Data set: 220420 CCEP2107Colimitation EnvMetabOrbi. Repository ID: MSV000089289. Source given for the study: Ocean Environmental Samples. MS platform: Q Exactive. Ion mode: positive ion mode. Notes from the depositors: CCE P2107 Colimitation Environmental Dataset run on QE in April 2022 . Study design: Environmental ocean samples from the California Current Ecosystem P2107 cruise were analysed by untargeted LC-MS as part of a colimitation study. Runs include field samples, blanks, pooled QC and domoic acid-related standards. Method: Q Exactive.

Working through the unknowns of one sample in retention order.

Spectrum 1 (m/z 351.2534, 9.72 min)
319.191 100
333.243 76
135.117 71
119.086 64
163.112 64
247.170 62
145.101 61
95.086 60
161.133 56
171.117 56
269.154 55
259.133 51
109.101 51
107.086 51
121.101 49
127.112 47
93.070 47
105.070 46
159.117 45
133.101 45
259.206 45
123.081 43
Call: Likely formula C21H34O4 ([M+H]+, ion C21H35O4+).
Chance of each structure for C21H34O4 [M+H]+: 0.16 Tetrahydrocorticosterone, CC12CC(O)C3C(CCC4CC(O)CCC43C)C1CCC2C(=O)CO | 0.04 Pregnanetriolone, CC(O)C1(O)CCC2C3CCC4CC(O)CCC4(C)C3C(=O)CC21C | 0.80 none of these
Assigned peaks: 93.070: C7H9+ | 95.086: C7H11+ | 105.070: C8H9+ | 107.086: C8H11+ | 109.101: C8H13+ | 119.086: C9H11+ | 121.101: C9H13+ | 123.081: C8H11O+ | 127.112: C8H15O+ | 133.101: C10H13+ | 135.117: C10H15+ | 145.101: C11H13+ | 159.117: C12H15+ | 161.133: C12H17+ | 163.112: C11H15O+ | 171.117: C13H15+ | 247.170: C16H23O2+ | 259.206: C18H27O+ (loss of C3H8O3) | 333.243: C21H33O3+ (loss of H2O)

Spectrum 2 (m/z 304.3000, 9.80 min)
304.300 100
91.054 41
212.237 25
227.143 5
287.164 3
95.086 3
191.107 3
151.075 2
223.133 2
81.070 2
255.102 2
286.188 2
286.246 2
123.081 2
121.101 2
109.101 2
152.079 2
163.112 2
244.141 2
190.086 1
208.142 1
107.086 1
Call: Composition C21H38N+; not identified further. This scan alone may not settle the call.
Assigned peaks: 81.070: C6H9+ | 91.054: C7H7+ | 95.086: C7H11+ | 212.237: C14H30N+ (loss of C7H8) | 304.300: precursor

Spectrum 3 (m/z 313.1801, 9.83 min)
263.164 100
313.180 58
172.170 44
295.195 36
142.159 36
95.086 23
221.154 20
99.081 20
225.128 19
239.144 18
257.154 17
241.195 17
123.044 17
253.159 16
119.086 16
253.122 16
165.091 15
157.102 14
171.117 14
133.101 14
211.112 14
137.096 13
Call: Ion formula probably C20H25O3+.
Assigned peaks: 95.086: C7H11+ | 99.081: C6H11O+ | 119.086: C9H11+ | 123.044: C7H7O2+ | 133.101: C10H13+ | 137.096: C9H13O+ | 157.102: C12H13+ | 165.091: C10H13O2+ | 171.117: C13H15+ | 211.112: C15H15O+ | 221.154: C14H21O2+ (loss of C6H4O) | 225.128: C16H17O+ (loss of C4H8O2) | 239.144: C17H19O+ (loss of C3H6O2) | 241.195: C18H25+ (loss of C2O3) | 253.122: C17H17O2+ (loss of C3H8O) | 253.159: C18H21O+ (loss of C2H4O2) | 257.154: C17H21O2+ (loss of C3H4O) | 263.164: C16H23O3+ (loss of C4H2) | 313.180: precursor

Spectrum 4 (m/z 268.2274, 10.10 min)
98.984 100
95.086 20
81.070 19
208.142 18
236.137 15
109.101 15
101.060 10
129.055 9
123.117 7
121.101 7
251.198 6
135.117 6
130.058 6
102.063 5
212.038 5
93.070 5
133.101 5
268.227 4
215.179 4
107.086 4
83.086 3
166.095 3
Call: Ion formula probably C16H30NO2+. Possibly formed in the source. Much of the strong signal is not assigned to this ion.

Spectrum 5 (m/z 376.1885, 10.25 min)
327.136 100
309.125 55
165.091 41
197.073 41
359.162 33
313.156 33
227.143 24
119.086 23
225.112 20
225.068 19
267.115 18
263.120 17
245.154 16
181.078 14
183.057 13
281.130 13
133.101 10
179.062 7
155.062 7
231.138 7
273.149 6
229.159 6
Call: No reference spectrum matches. Formula candidates: C17H31NO6P+ (score 0.79, explains 95%). The first would be C17H27O6P as [M+NH4]+. If C17H31NO6P+: main product ions: 359.162 C17H28O6P+, 327.136 C16H24O5P+, 313.156 C16H26O4P+, 309.125 C16H22O4P+, 281.130 C15H22O3P+, 273.149 C17H21O3+, 267.115 C14H20O3P+, 245.154 C16H21O2+, 231.138 C15H19O2+, 229.159 C16H21O+, 227.143 C16H19O+, 165.091 C10H13O2+, 133.101 C10H13+, 119.086 C9H11+. Neutral losses: NH3 to 359.162.

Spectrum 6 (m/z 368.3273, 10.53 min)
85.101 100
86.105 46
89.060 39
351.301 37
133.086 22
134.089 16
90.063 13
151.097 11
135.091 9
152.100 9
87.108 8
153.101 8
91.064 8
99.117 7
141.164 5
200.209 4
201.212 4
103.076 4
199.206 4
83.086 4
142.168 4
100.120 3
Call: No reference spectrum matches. No confident formula. Neutral losses: NH3 to 351.301. Small ions: 151.097 C6H15O4+, 133.086 C6H13O3+, 99.117 C7H15+, 89.060 C4H9O2+, 85.101 C6H13+. Often a marker: 133.086 (polyethylene glycol unit), 89.060 (polyethylene glycol unit); isomers are possible.

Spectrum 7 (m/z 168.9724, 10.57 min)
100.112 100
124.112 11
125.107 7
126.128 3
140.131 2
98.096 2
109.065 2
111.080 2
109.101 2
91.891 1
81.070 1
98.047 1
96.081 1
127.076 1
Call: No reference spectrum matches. No confident formula.

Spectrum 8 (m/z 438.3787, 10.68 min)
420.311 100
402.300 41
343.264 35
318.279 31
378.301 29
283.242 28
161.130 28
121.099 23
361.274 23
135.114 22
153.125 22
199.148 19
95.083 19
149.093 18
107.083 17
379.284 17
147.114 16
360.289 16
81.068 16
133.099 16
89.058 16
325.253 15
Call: Ion formula probably C23H52NO6+. This scan alone may not settle the call. Much of the strong signal is not assigned to this ion.

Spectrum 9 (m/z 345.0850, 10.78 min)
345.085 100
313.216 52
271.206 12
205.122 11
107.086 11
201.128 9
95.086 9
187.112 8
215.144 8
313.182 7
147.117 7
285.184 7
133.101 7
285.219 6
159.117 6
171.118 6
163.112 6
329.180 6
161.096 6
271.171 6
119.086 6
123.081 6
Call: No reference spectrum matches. No confident formula. Small ions: 163.112 C11H15O+, 123.081 C8H11O+, 119.086 C9H11+, 107.086 C8H11+, 95.086 C7H11+.

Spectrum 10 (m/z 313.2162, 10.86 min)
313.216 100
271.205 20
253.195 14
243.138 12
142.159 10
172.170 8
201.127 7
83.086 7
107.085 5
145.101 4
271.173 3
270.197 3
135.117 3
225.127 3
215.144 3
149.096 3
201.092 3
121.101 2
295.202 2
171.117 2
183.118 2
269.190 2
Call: Likely formula C21H28O2 ([M+H]+, ion C21H29O2+).
Chance of each structure for C21H28O2 [M+H]+: 0.12 Demegestone, CC(=O)C1(C)CCC2C3CCC4=CC(=O)CCC4=C3CCC21C | 0.88 none of these
Assigned peaks: 83.086: C6H11+ | 107.085: C8H11+ | 121.101: C9H13+ | 135.117: C10H15+ | 145.101: C11H13+ | 149.096: C10H13O+ | 171.117: C13H15+ | 183.118: C14H15+ | 201.092: C13H13O2+ | 201.127: C14H17O+ | 215.144: C15H19O+ (loss of C6H10O) | 243.138: C16H19O2+ (loss of C5H10) | 253.195: C19H25+ (loss of C2H4O2) | 269.190: C19H25O+ (loss of C2H4O) | 271.205: C19H27O+ (loss of C2H2O) | 313.216: precursor

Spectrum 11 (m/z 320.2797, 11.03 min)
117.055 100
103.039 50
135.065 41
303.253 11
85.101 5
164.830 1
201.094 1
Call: Tentatively methyl 2-(2-dodecoxyethoxy)acetate, CCCCCCCCCCCCOCCOCC(=O)OC or a related isomer (C17H34O4, [M+NH4]+).
Chance of each structure for C17H34O4 [M+NH4]+: 0.42 methyl 2-(2-dodecoxyethoxy)acetate, CCCCCCCCCCCCOCCOCC(=O)OC | 0.58 none of these
Assigned peaks: 85.101: C6H13+ | 103.039: C4H7O3+ | 117.055: C5H9O3+ | 135.065: C5H11O4+ | 303.253: C17H35O4+ (loss of NH3)

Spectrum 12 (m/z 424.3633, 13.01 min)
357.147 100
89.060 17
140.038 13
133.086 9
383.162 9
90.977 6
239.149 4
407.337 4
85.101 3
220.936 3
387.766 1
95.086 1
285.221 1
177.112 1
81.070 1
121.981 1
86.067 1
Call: Composition C22H50NO6+; not identified further. Much of the strong signal is not assigned to this ion.
